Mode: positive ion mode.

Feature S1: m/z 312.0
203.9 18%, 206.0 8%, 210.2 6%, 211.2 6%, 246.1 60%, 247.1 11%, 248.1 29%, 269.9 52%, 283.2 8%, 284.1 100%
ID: Likely inorganic or metal-containing ion. A better scan would help confirm this. Estimated probability 0.78. Eluted at 2.6 min. Energy setting: 35.

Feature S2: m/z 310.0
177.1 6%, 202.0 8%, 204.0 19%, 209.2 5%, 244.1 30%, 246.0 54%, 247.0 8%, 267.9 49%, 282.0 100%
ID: Likely inorganic or metal-containing ion. A better scan would help confirm this. Estimated probability 0.78. Eluted at 2.6 min. Energy setting: 35.

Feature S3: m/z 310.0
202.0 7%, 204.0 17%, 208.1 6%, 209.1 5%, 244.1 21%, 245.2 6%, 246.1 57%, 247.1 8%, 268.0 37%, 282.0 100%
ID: Likely inorganic or metal-containing ion. A better scan would help confirm this. Estimated probability 0.78. Eluted at 2.6 min. Energy setting: 35.

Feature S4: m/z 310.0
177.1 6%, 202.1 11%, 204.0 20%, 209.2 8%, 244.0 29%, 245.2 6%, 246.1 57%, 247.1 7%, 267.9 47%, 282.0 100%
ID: Likely inorganic or metal-containing ion. A better scan would help confirm this. Estimated probability 0.78. Eluted at 2.5 min. Energy setting: 35.

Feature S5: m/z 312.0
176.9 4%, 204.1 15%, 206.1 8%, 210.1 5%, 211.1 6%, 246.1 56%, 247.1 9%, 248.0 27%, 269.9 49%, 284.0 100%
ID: Likely inorganic or metal-containing ion. A better scan would help confirm this. Estimated probability 0.78. Eluted at 2.6 min. Energy setting: 35.

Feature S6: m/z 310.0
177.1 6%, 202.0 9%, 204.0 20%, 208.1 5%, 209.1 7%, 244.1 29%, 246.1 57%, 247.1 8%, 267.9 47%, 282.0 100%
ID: Likely inorganic or metal-containing ion. A better scan would help confirm this. Estimated probability 0.78. Eluted at 2.6 min. Energy setting: 35.

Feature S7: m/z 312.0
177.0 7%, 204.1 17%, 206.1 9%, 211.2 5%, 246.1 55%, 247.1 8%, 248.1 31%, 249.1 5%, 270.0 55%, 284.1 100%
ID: Likely inorganic or metal-containing ion. A better scan would help confirm this. Estimated probability 0.78. Eluted at 2.6 min. Energy setting: 35.

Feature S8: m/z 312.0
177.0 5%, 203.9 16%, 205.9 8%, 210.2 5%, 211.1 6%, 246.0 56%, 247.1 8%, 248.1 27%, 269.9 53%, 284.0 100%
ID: Likely inorganic or metal-containing ion. A better scan would help confirm this. Estimated probability 0.78. Eluted at 2.5 min. Energy setting: 35.

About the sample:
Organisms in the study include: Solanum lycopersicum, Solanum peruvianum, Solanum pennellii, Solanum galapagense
Instrument: LTQ-FT (Thermo Fisher Scientific)
Run details: cultivar: LA3858; tissue: fruit; organism: Solanum peruvianum
Title: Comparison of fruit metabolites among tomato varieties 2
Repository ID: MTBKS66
